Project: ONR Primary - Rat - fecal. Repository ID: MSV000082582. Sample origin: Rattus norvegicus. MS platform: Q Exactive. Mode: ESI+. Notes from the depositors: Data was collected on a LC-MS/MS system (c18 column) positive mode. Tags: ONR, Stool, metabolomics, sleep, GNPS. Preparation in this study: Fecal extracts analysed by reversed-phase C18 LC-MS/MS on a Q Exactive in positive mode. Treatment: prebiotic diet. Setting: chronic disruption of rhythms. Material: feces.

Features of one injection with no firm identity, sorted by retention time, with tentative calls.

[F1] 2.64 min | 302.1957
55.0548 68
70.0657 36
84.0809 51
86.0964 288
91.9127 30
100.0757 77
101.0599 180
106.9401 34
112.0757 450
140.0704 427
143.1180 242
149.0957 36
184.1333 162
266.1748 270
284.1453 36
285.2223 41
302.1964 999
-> Likely formula C15H27NO5 ([M+H]+, ion C15H28NO5+). Estimated probability 0.89.
Annotated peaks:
m/z 55.0548 C4H7+
m/z 70.0657 C4H8N+
m/z 84.0809 C5H10N+
m/z 86.0964 C5H12N+
m/z 100.0757 C5H10NO+
m/z 101.0599 C5H9O2+
m/z 112.0757 C6H10NO+
m/z 140.0704 C7H10NO2+
m/z 149.0957 C10H13O+
m/z 184.1333 C10H18NO2+
m/z 266.1748 C15H24NO3+
m/z 302.1964 precursor

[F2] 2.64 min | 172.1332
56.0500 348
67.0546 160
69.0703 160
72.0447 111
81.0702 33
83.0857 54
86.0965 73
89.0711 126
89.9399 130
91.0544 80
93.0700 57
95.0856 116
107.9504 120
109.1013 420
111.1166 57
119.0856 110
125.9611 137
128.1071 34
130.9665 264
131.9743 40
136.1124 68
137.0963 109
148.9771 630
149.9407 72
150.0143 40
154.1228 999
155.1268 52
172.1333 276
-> [M+H]+ of C9H17NO2, probably gabapentin, NCC1(CC(=O)O)CCCCC1. Estimated probability 0.70.
Ranked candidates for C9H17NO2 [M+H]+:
gabapentin, NCC1(CC(=O)O)CCCCC1 (0.70)
none of these (0.30)
Annotated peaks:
m/z 56.0500 C3H6N+
m/z 67.0546 C5H7+
m/z 69.0703 C5H9+
m/z 72.0447 C3H6NO+
m/z 83.0857 C6H11+
m/z 86.0965 C5H12N+
m/z 91.0544 C7H7+
m/z 93.0700 C7H9+
m/z 95.0856 C7H11+
m/z 109.1013 C8H13+
m/z 111.1166 C8H15+
m/z 119.0856 C9H11+
m/z 136.1124 C9H14N+
m/z 137.0963 C9H13O+
m/z 154.1228 C9H16NO+
m/z 172.1333 precursor

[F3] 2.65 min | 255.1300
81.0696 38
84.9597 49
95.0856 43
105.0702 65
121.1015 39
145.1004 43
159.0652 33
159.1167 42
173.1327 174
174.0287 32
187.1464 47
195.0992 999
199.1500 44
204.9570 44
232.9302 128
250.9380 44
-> No confident match or formula.

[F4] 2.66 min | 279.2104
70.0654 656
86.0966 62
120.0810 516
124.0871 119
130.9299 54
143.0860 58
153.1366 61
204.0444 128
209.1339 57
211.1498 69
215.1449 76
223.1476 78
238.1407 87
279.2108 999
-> Losses from the precursor: C4H8 to 223.1476. Fragments with one fitting formula: 143.0860 C11H11+, 86.0966 C5H12N+, 70.0654 C4H8N+.

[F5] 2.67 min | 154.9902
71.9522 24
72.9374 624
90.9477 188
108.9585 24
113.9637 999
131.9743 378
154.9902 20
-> Reads as inorganic or metal-containing ion. Estimated probability 0.80.

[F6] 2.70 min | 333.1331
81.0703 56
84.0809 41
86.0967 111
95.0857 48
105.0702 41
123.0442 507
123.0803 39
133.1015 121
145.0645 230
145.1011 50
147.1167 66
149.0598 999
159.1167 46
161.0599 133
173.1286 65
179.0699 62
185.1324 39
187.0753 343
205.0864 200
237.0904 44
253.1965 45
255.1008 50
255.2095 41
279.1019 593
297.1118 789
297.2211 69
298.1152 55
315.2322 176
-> Losses from the precursor: 2 H2O to 297.1118, 3 H2O to 279.1019, C6H10O4 to 187.0753. Fragments with one fitting formula: 173.1286 C8H17N2O2+, 147.1167 C11H15+, 145.1011 C11H13+, 133.1015 C10H13+, 123.0442 C7H7O2+, 86.0967 C5H12N+, 81.0703 C6H9+.

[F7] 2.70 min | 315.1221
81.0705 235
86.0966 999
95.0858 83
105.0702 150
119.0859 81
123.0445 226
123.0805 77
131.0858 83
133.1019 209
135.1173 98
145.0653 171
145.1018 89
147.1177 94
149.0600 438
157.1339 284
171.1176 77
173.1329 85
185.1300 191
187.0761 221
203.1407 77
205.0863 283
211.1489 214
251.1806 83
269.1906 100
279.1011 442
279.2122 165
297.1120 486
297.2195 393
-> Losses from the precursor: H2O to 297.1120, 2 H2O to 279.1011. Fragments with one fitting formula: 173.1329 C13H17+, 171.1176 C13H15+, 157.1339 C8H17N2O+, 145.1018 C11H13+, 135.1173 C10H15+, 133.1019 C10H13+, 131.0858 C10H11+, 123.0805 C8H11O+, 123.0445 C7H7O2+, 119.0859 C9H11+, 105.0702 C8H9+, 95.0858 C7H11+, 86.0966 C5H12N+, 81.0705 C6H9+.

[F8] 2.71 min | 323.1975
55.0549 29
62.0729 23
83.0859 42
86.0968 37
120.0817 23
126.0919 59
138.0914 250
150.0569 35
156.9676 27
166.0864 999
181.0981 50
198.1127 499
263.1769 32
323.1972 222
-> Tentative formulas, best first: C17H27N2O4+ (score 0.25, explains 80%). Fragments with one fitting formula: 138.0914 C8H12NO+, 126.0919 C7H12NO+.

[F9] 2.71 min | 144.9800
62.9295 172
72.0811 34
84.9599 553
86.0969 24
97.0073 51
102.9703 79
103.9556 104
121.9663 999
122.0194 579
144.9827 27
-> Reads as inorganic or metal-containing ion. Estimated probability 0.80.

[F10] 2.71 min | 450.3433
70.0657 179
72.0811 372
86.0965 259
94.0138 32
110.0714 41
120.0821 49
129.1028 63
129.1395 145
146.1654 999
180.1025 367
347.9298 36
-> Tentative formulas, best first: C24H44N5O3+ (score 0.36, explains 79%). Fragments with one fitting formula: 146.1654 C7H20N3+, 129.1028 C6H13N2O+, 86.0965 C5H12N+, 72.0811 C4H10N+, 70.0657 C4H8N+.

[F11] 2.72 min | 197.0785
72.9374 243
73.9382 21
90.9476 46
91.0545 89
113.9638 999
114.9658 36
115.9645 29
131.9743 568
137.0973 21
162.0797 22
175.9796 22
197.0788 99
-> Reads as inorganic or metal-containing ion. Estimated probability 0.80.

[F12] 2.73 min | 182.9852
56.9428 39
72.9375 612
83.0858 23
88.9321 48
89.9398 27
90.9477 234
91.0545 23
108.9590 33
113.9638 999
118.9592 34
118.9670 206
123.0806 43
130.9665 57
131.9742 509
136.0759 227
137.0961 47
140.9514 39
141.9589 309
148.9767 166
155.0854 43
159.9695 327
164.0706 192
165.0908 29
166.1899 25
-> Reads as inorganic or metal-containing ion. Estimated probability 0.80.

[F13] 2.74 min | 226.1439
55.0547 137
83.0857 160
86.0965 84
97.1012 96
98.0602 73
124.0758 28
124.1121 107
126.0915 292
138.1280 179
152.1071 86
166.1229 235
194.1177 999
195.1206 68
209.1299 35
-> Likely formula C12H19NO3 ([M+H]+, ion C12H20NO3+). Estimated probability 0.88.
Annotated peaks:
m/z 55.0547 C4H7+
m/z 83.0857 C6H11+
m/z 86.0965 C5H12N+
m/z 97.1012 C7H13+
m/z 98.0602 C5H8NO+
m/z 124.1121 C8H14N+
m/z 126.0915 C7H12NO+
m/z 138.1280 C9H16N+
m/z 152.1071 C9H14NO+
m/z 166.1229 C10H16NO+
m/z 194.1177 C11H16NO2+

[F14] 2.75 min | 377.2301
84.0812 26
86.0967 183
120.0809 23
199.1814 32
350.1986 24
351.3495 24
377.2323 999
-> Fragments with one fitting formula: 120.0809 C8H10N+, 86.0967 C5H12N+, 84.0812 C5H10N+.

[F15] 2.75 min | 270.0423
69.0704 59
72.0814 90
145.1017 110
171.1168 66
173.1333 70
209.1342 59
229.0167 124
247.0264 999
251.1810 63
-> Fragments with one fitting formula: 69.0704 C5H9+.

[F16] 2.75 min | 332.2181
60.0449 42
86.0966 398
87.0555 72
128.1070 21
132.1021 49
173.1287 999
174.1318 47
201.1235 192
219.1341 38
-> [M+H]+ of C15H29N3O5; a weak lead is Ser-Ile-Leu, CCC(C)C(NC(=O)C(N)CO)C(=O)NC(CC(C)C)C(=O)O or something close to it. Class: Carboxylic acids and derivatives. Estimated probability 0.51.
Ranked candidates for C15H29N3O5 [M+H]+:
Ser-Ile-Ile, CCC(C)C(NC(=O)C(NC(=O)C(N)CO)C(C)CC)C(=O)O (0.16)
Ser-Ile-Leu, CCC(C)C(NC(=O)C(N)CO)C(=O)NC(CC(C)C)C(=O)O (0.10)
Ser-Leu-Leu, CC(C)CC(NC(=O)C(CC(C)C)NC(=O)C(N)CO)C(=O)O (0.04)
Ser-Leu-Ile, CCC(C)C(NC(=O)C(CC(C)C)NC(=O)C(N)CO)C(=O)O (0.04)
none of these (0.66)
Annotated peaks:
m/z 60.0449 C2H6NO+
m/z 86.0966 C5H12N+
m/z 87.0555 C3H7N2O+
m/z 132.1021 C6H14NO2+
m/z 173.1287 C8H17N2O2+
m/z 201.1235 C9H17N2O3+

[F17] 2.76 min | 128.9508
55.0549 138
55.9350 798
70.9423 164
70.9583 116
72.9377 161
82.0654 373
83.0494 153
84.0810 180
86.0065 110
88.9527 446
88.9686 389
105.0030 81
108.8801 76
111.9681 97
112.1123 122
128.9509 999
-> Reads as inorganic or metal-containing ion. Estimated probability 0.80.

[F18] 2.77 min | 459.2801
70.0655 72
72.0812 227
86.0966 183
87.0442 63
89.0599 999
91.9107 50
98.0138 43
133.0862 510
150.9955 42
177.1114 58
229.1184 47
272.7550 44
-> Fragments with one fitting formula: 133.0862 C6H13O3+, 89.0599 C4H9O2+, 87.0442 C4H7O2+, 86.0966 C5H12N+, 72.0812 C4H10N+, 70.0655 C4H8N+.

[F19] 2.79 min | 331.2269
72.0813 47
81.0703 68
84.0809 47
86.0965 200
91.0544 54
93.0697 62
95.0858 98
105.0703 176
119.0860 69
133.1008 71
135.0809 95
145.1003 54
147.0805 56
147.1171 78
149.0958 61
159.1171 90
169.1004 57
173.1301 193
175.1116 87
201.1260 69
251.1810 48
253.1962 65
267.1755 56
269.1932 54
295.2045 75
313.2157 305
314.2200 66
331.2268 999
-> Losses from the precursor: H2O to 313.2157. Fragments with one fitting formula: 159.1171 C12H15+, 147.1171 C11H15+, 135.0809 C9H11O+, 133.1008 C10H13+, 119.0860 C9H11+, 105.0703 C8H9+, 95.0858 C7H11+, 93.0697 C7H9+, 91.0544 C7H7+, 86.0965 C5H12N+, 84.0809 C5H10N+, 81.0703 C6H9+, 72.0813 C4H10N+.
